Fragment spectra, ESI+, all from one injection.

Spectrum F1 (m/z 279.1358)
high	91.054 [C7H7+], 116.072 [C5H10NO2+], 136.075 [C8H10NO+], 146.913, 149.024 [C8H5O3+], 178.074, 192.096, 192.143, 214.928, 279.135 [C14H19N2O4+ (precursor)]
Which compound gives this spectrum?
Best ion formula, uncertain: C14H19N2O4+. The call may need more than this one scan. Estimated probability 0.76. Eluted at 1.3 min.
Possible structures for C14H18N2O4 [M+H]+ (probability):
tyrosyl-proline, NC(Cc1ccc(O)cc1)C(=O)N1CCCC1C(=O)O 0.24
other 0.76

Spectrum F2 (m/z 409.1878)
high	142.067, 146.056 [C4H8N3O3+], 188.069, 189.069, 190.071, 205.098 [C11H13N2O2+], 250.076, 262.918, 315.384, 349.108
Annotation?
Best ion formula, uncertain: C22H25N4O4+. Estimated probability 0.71. Eluted at 1.4 min.

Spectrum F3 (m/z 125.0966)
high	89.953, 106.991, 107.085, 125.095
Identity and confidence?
Best ion formula, uncertain: C8H13O+. A better scan would help confirm this. Eluted at 1.6 min.

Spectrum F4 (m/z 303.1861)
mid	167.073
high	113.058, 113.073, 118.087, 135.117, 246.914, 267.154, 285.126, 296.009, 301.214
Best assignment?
Low-mass fragments fit 135.117 C10H15+, 118.087 C5H12NO2+. Eluted at 1.8 min.

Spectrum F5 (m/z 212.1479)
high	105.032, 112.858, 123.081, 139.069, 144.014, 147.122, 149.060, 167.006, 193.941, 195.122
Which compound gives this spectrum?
Precursor loses NH3 to 195.122. Low-mass fragments fit 147.122 C5H15N4O+. Eluted at 1.9 min.

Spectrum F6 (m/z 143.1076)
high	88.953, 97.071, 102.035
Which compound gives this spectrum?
Best ion formula, uncertain: C8H15O2+. A better scan would help confirm this. Some main peaks are unassigned, so the spectrum may be mixed. Eluted at 2.7 min.

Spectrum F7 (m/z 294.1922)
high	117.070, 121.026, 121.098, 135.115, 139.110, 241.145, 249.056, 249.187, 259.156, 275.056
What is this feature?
Precursor loses H2O + NH3 to 259.156. Eluted at 3.5 min.

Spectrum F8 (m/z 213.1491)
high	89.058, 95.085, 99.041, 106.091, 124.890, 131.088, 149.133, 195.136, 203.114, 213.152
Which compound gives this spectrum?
C12H21O3+; most likely C12H20O3 as [M+H]+. No structure assigned. Eluted at 4.5 min.

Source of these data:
Organism: Homo sapiens
Acquired on: maXis
Sample metadata: time: week 9; treatment: personal products resumed; clinical group: healthy; method: C18 positive ESI, maXis Q-TOF; material: skin swab, Foot
Project: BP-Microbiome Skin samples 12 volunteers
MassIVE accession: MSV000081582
